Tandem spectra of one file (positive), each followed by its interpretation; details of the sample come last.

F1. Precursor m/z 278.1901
+++ > 33 %: 233.130 218.112 191.085 [C15H11+] 105.069 [C8H9+]
++ 8–33 %: 278.191 [precursor] 234.136 219.113 217.104 205.100 [C16H13+] 204.093 [C16H12+•] 203.088 193.100 [C15H13+] 192.090 180.089 179.085 [C14H11+] 178.077 [C14H10+•] 155.086 [C12H11+] 149.022 141.066 129.071 117.069 [C9H9+] 91.053
Best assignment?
The ion is C20H24N+. A better scan would help confirm this. RT = 505 s

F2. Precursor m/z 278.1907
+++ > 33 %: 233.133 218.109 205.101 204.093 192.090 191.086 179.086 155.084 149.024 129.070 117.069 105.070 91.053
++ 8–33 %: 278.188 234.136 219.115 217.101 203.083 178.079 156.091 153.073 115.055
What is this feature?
The ion is C20H24N+. A better scan would help confirm this. RT = 537 s

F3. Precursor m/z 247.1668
+++ > 33 %: 124.087 [C6H10N3+]
++ 8–33 %: 149.094 [C8H11N3+•] 148.087 [C8H10N3+] 107.059 83.061 [C4H7N2+]
+ ≤ 8 %: 221.143 217.135 200.201 199.087 189.117 187.143 179.102 165.110 161.110 141.070 136.087 [C7H10N3+] 126.090 125.087 109.100 [C8H13+] 108.066 100.969 95.087
Best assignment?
The ion is C12H19N6+. A better scan would help confirm this. RT = 545 s

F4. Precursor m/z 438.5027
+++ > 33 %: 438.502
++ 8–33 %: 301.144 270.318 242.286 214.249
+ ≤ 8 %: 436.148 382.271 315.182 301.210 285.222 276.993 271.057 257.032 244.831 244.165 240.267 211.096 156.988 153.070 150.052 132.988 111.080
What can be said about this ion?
Tentative composition C30H64N+. RT = 556 s

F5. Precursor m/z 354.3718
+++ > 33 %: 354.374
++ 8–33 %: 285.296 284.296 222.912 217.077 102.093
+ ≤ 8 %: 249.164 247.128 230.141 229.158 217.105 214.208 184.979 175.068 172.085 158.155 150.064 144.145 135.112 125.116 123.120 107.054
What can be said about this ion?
Fragments with one fitting formula: 135.112 C5H15N2O2+. Formula: undetermined. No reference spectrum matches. RT = 571 s

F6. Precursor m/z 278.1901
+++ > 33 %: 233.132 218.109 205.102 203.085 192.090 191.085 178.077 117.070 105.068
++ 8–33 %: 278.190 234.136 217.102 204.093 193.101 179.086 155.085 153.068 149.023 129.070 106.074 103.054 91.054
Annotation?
The ion is C20H24N+. RT = 602 s

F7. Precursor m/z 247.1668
+++ > 33 %: 124.087 [C6H10N3+]
++ 8–33 %: 231.160 228.237 218.121 205.111 189.114 [C10H13N4+] 165.112 [C8H13N4+] 151.108 150.069 148.086 [C8H10N3+] 135.029 125.922 125.092 107.059 [C6H7N2+] 80.044 70.102
+ ≤ 8 %: 245.132 229.142 217.140 162.032
Annotation?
The ion is C12H19N6+. A better scan would help confirm this. RT = 608 s

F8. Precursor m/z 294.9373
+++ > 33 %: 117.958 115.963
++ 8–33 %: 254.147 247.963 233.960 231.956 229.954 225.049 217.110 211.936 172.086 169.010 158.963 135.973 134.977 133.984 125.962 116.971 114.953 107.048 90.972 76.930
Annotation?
Likely inorganic or metal-containing ion. RT = 693 s

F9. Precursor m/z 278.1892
+++ > 33 %: 233.130 218.107 [C17H14+•] 205.100 [C16H13+] 204.092 [C16H12+•] 191.085 [C15H11+] 179.084 [C14H11+] 178.077 [C14H10+•] 155.085 [C12H11+] 129.071 117.069 [C9H9+] 105.068
++ 8–33 %: 278.189 [precursor] 231.119 219.111 217.103 207.117 203.085 202.082 192.090 190.074 115.053 91.054 [C7H7+]
What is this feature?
The ion is C20H24N+. A better scan would help confirm this. RT = 696 s

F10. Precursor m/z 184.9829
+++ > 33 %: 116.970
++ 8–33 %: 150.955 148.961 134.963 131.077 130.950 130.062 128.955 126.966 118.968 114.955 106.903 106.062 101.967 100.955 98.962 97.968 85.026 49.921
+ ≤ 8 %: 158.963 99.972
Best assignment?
Likely inorganic or metal-containing ion. RT = 753 s

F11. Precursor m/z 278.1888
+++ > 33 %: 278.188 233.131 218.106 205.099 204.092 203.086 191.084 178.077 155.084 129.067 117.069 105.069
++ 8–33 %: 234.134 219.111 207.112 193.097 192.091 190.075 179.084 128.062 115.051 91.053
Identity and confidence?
The ion is C20H24N+. A better scan would help confirm this. RT = 762 s

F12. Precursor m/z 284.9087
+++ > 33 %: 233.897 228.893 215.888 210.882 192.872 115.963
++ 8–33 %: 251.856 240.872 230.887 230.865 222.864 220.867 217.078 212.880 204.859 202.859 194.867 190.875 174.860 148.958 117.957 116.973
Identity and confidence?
Likely inorganic or metal-containing ion. RT = 762 s

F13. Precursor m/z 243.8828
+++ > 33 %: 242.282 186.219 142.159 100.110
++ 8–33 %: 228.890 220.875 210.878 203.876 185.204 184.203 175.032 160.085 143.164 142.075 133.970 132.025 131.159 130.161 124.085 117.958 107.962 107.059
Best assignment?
Formula: undetermined. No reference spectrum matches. RT = 778 s

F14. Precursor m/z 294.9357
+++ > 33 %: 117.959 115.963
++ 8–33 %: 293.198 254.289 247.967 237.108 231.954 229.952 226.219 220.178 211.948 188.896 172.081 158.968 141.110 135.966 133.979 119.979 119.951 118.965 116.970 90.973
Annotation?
Likely inorganic or metal-containing ion. RT = 789 s

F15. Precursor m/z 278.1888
+++ > 33 %: 278.189 [precursor] 233.131 [C18H17+] 218.108 [C17H14+•] 217.098 205.100 [C16H13+] 204.091 203.082 193.102 191.084 [C15H11+] 179.084 [C14H11+] 178.076 155.084 [C12H11+] 117.069 [C9H9+] 105.069 [C8H9+] 91.053
++ 8–33 %: 234.137 231.116 192.091 156.090 153.069 [C12H9+] 129.068 103.054 [C8H7+]
Best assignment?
Tentative composition C20H24N+. A better scan would help confirm this. RT = 793 s

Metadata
Mass spectrometer: maXis
Method: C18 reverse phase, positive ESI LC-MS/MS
Run type: blank
